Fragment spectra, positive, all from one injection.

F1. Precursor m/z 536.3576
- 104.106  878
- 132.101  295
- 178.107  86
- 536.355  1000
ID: Tentatively LDGCC 20:5, CCC=CCC=CCC=CCC=CCC=CCCCC(=O)OCC(O)COC(OCC[N+](C)(C)C)C(=O)[O-] or a related isomer (C30H49NO7, [M+H]+). This scan alone may not settle the call. (p = 0.54). RT 516 s.
Candidates for C30H49NO7 [M+H]+, with the chance of each: LDGCC 20:5, CCC=CCC=CCC=CCC=CCC=CCCCC(=O)OCC(O)COC(OCC[N+](C)(C)C)C(=O)[O-] (0.11); not listed (0.89)
Peak formulas, by exact mass: 104.106 C5H14NO+; 132.101 C6H14NO2+; 178.107 C7H16NO4+; 536.355 precursor

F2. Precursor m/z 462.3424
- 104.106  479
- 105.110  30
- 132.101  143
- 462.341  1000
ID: Tentatively LDGCC 14:0, CCCCCCCCCCCCCC(=O)OCC(O)COC(OCC[N+](C)(C)C)C(=O)[O-] or a related isomer (C24H47NO7, [M+H]+). (p = 0.63). RT 519 s.
Candidates for C24H47NO7 [M+H]+, with the chance of each: LDGCC 14:0, CCCCCCCCCCCCCC(=O)OCC(O)COC(OCC[N+](C)(C)C)C(=O)[O-] (0.63); not listed (0.37)
Peak formulas, by exact mass: 104.106 C5H14NO+; 132.101 C6H14NO2+; 462.341 precursor

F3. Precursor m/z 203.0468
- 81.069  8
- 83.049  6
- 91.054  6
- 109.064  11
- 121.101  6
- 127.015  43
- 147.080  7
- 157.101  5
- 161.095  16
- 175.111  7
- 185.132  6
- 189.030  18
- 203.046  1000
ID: Ion formula probably C8H12O4P+. (p = 0.54). RT 526 s.
Candidates for C8H11O4P [M+H]+, with the chance of each: dimethyl phenyl phosphate, COP(=O)(OC)Oc1ccccc1 (0.47); not listed (0.53)
Peak formulas, by exact mass: 81.069 C6H9+; 83.049 C5H7O+; 91.054 C7H7+; 109.064 C7H9O+ (CH3O3P lost); 127.015 C2H8O4P+ (C6H4 lost); 189.030 C7H10O4P+ (CH2 lost); 203.046 precursor

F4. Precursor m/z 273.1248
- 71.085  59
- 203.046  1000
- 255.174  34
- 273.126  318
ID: Ion formula probably C15H22KO2+. Another ion of the same compound would help confirm this. (p = 0.65). RT 528 s.
Peak formulas, by exact mass: 71.085 C5H11+; 203.046 C10H12KO2+ (C5H10 lost); 273.126 precursor

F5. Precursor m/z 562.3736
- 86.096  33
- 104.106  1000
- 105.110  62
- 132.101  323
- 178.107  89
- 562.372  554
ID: Tentatively LDGCC 22:6, CCC=CCC=CCC=CCC=CCC=CCC=CCCC(=O)OCC(O)COC(OCC[N+](C)(C)C)C(=O)[O-] or a related isomer (C32H51NO7, [M+H]+). (p = 0.66). RT 531 s.
Candidates for C32H51NO7 [M+H]+, with the chance of each: LDGCC 22:6, CCC=CCC=CCC=CCC=CCC=CCC=CCCC(=O)OCC(O)COC(OCC[N+](C)(C)C)C(=O)[O-] (0.66); CCC=CCC=CCC=CCC=CCC=CCC=CCCC(=O)OC(CO)COC(OCC[N+](C)(C)C)C(=O)[O-] (in silico) (0.03); not listed (0.31)
Peak formulas, by exact mass: 104.106 C5H14NO+; 132.101 C6H14NO2+; 178.107 C7H16NO4+; 562.372 precursor

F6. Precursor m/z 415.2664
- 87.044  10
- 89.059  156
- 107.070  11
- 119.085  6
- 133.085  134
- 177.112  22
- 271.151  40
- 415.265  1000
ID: Tentative formulas, best first: C20H40NaO7+ (100% of fragment height). If right, neutral C20H40O7, [M+Na]+. If C20H40NaO7+: peaks explained: 271.151 C12H24NaO5+, 177.112 C8H17O4+, 119.085 C9H11+, 107.070 C4H11O3+, 89.059 C4H9O2+, 87.044 C4H7O2+. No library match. RT 536 s.

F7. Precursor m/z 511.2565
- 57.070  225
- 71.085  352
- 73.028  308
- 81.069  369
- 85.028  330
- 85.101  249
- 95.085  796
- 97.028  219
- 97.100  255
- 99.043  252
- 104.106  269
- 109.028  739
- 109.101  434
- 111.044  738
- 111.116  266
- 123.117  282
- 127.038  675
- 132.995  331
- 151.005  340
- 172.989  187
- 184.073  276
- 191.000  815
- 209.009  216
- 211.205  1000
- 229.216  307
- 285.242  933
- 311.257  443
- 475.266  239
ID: A weak lead: SQMG 14:0, C23H44O11S, [M+H-H2O]+. (p = 0.50). RT 536 s.
Peak formulas, by exact mass: 57.070 C4H9+; 71.085 C5H11+; 73.028 C3H5O2+; 81.069 C6H9+; 85.028 C4H5O2+; 85.101 C6H13+; 95.085 C7H11+; 97.028 C5H5O2+; 97.100 C7H13+; 99.043 C5H7O2+; 109.028 C6H5O2+; 109.101 C8H13+; 111.044 C6H7O2+; 111.116 C8H15+; 123.117 C9H15+; 127.038 C6H7O3+; 132.995 C4H5O3S+; 151.005 C4H7O4S+; 172.989 C6H5O4S+; 184.073 C9H12O4+•; 191.000 C6H7O5S+; 209.009 C6H9O6S+; 211.205 C14H27O+; 229.216 C14H29O2+; 285.242 C17H33O3+; 311.257 C19H35O3+

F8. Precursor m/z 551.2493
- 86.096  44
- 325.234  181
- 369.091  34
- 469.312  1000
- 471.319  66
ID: Ion formula probably C23H44NaO11S+. Some main peaks are unassigned, so the spectrum may be mixed. RT 536 s.

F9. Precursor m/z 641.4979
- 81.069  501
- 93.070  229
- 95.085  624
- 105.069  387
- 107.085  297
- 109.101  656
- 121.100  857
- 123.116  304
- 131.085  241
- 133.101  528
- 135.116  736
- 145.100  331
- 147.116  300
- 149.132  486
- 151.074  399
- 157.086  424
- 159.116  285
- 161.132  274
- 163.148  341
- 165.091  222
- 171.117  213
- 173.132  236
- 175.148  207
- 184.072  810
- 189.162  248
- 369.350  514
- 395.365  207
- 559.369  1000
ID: Small ions: 173.132 C13H17+, 163.148 C12H19+, 161.132 C12H17+, 159.116 C12H15+, 157.086 C8H13O3+, 149.132 C11H17+, 147.116 C11H15+, 145.100 C11H13+, 135.116 C10H15+, 131.085 C10H11+, 123.116 C9H15+, 121.100 C9H13+, 109.101 C8H13+, 107.085 C8H11+, 105.069 C8H9+, 95.085 C7H11+, 93.070 C7H9+, 81.069 C6H9+. Formula: undetermined. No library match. RT 543 s.

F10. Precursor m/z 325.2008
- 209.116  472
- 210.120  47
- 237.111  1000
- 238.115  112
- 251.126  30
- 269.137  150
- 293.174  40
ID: C18H29O5+; most likely C18H28O5 as [M+H]+. No structure assigned. (p = 0.81). RT 544 s.
Peak formulas, by exact mass: 209.116 C12H17O3+; 237.111 C13H17O4+ (C5H12O lost); 269.137 C14H21O5+ (C4H8 lost); 293.174 C17H25O4+ (CH4O lost)

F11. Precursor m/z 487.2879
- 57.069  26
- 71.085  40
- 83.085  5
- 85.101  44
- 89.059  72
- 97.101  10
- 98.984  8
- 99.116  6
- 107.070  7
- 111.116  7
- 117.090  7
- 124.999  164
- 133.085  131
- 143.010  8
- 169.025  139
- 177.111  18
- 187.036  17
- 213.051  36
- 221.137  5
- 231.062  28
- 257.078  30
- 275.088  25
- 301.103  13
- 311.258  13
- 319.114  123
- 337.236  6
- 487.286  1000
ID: Small ions: 97.101 C7H13+, 89.059 C4H9O2+, 85.101 C6H13+, 71.085 C5H11+, 57.069 C4H9+. Commonly read as 89.059 (polyethylene glycol unit), though other structures fit. Formula: undetermined. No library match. RT 546 s.

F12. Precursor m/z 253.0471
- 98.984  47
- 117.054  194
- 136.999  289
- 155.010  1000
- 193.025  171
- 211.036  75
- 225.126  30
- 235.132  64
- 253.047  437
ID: Precursor loses C2H4O2 to 193.025. Tentative formulas, best first: C8H14O7P+ (61% of fragment height); C13H10NaO4+ (61% of fragment height). If right, neutral C8H13O7P, [M+H]+. If C8H14O7P+: peaks explained: 211.036 C6H12O6P+, 193.025 C6H10O5P+, 155.010 C3H8O5P+, 136.999 C3H6O4P+, 117.054 C5H9O3+, 98.984 H4O4P+. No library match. RT 548 s.

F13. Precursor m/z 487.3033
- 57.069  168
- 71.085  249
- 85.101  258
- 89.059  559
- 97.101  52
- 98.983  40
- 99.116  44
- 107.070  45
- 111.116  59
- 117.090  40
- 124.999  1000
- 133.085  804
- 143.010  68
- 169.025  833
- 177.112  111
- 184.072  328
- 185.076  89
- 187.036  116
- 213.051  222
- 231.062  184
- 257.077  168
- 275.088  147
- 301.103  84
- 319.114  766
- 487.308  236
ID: Small ions: 111.116 C8H15+, 97.101 C7H13+, 89.059 C4H9O2+, 85.101 C6H13+, 71.085 C5H11+, 57.069 C4H9+. Commonly read as 89.059 (polyethylene glycol unit), though other structures fit. Tentative formulas, best first: C22H48O9P+ (97% of fragment height); C27H44NaO6+ (97% of fragment height). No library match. RT 549 s.

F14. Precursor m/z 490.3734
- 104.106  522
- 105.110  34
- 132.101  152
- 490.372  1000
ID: [M+H]+ of C26H51NO7; probably LDGCC 16:0, CCCCCCCCCCCCCCCC(=O)OCC(O)COC(OCC[N+](C)(C)C)C(=O)[O-] or a near isomer. (p = 0.84). RT 550 s.
Candidates for C26H51NO7 [M+H]+, with the chance of each: LDGCC 16:0, CCCCCCCCCCCCCCCC(=O)OCC(O)COC(OCC[N+](C)(C)C)C(=O)[O-] (0.84); not listed (0.16)
Peak formulas, by exact mass: 104.106 C5H14NO+; 132.101 C6H14NO2+; 490.372 precursor

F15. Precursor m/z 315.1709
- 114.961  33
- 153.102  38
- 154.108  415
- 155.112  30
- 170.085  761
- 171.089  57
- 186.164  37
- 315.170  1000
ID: Small ions: 154.108 C6H12N5+, 153.102 C8H13N2O+. Formula: undetermined. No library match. RT 557 s.

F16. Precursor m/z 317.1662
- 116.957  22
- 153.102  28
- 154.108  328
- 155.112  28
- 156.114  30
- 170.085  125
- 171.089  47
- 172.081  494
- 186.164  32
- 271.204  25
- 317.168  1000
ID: Small ions: 154.108 C6H12N5+, 153.102 C8H13N2O+. Formula: undetermined. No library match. RT 558 s.

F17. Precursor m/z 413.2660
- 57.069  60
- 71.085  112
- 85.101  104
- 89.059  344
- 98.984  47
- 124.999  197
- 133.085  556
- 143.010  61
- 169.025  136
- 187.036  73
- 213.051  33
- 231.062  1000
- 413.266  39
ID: Tentatively 2-[2-(2-tridecoxyethoxy)ethoxy]ethyl dihydrogen phosphate, CCCCCCCCCCCCCOCCOCCOCCOP(=O)(O)O or a related isomer (C19H41O7P, [M+H]+). Class: Organic phosphoric acids and derivatives. (p = 0.51). RT 563 s.
Candidates for C19H41O7P [M+H]+, with the chance of each: 2-[2-(2-tridecoxyethoxy)ethoxy]ethyl dihydrogen phosphate, CCCCCCCCCCCCCOCCOCCOCCOP(=O)(O)O (0.37); CC(C)CCCCCCCCCCOCCOCCOCCOP(=O)(O)O (0.23); CCCCCCCCCCCCCOP(=O)(O)OCCOCCOCCO (0.03); not listed (0.37)
Peak formulas, by exact mass: 57.069 C4H9+; 71.085 C5H11+; 85.101 C6H13+; 89.059 C4H9O2+; 98.984 H4O4P+; 124.999 C2H6O4P+; 143.010 C2H8O5P+; 169.025 C4H10O5P+; 187.036 C4H12O6P+; 231.062 C6H16O7P+; 413.266 precursor

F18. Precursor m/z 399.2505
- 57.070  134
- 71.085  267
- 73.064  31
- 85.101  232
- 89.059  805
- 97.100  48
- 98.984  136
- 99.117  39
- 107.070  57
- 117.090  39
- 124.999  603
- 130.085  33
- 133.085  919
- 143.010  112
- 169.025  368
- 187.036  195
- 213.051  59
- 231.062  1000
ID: Tentatively 2-[2-(2-dodecoxyethoxy)ethoxy]ethyl dihydrogen phosphate, CCCCCCCCCCCCOCCOCCOCCOP(=O)(O)O or a related isomer (C18H39O7P, [M+H]+). Class: Organic phosphoric acids and derivatives. (p = 0.51). RT 568 s.
Candidates for C18H39O7P [M+H]+, with the chance of each: 2-[2-(2-dodecoxyethoxy)ethoxy]ethyl dihydrogen phosphate, CCCCCCCCCCCCOCCOCCOCCOP(=O)(O)O (0.39); not listed (0.61)
Peak formulas, by exact mass: 57.070 C4H9+; 71.085 C5H11+; 85.101 C6H13+; 89.059 C4H9O2+; 97.100 C7H13+; 98.984 H4O4P+; 107.070 C4H11O3+; 124.999 C2H6O4P+; 143.010 C2H8O5P+; 169.025 C4H10O5P+; 187.036 C4H12O6P+; 213.051 C6H14O6P+; 231.062 C6H16O7P+

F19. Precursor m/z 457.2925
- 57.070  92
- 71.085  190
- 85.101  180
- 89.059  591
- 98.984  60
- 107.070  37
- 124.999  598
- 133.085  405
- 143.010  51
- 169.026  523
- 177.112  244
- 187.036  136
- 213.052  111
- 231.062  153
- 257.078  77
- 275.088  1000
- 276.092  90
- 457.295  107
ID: Tentatively CCCCCCCCCCCCCOCCOCCOCCOCCOP(=O)(O)O or a related isomer (C21H45O8P, [M+H]+). Class: Organic phosphoric acids and derivatives. (p = 0.51). RT 570 s.
Candidates for C21H45O8P [M+H]+, with the chance of each: CCCCCCCCCCCCCOCCOCCOCCOCCOP(=O)(O)O (0.32); CC(C)CCCCCCCCCCOCCOCCOCCOCCOP(=O)(O)O (in silico) (0.03); not listed (0.65)
Peak formulas, by exact mass: 57.070 C4H9+; 71.085 C5H11+; 85.101 C6H13+; 89.059 C4H9O2+; 98.984 H4O4P+; 124.999 C2H6O4P+; 143.010 C2H8O5P+; 169.026 C4H10O5P+; 177.112 C8H17O4+; 187.036 C4H12O6P+; 213.052 C6H14O6P+; 231.062 C6H16O7P+; 257.078 C8H18O7P+; 275.088 C8H20O8P+; 457.295 precursor

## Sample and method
Source given for the study: environmental samples
Instrument: LTQ Orbitrap Elite
This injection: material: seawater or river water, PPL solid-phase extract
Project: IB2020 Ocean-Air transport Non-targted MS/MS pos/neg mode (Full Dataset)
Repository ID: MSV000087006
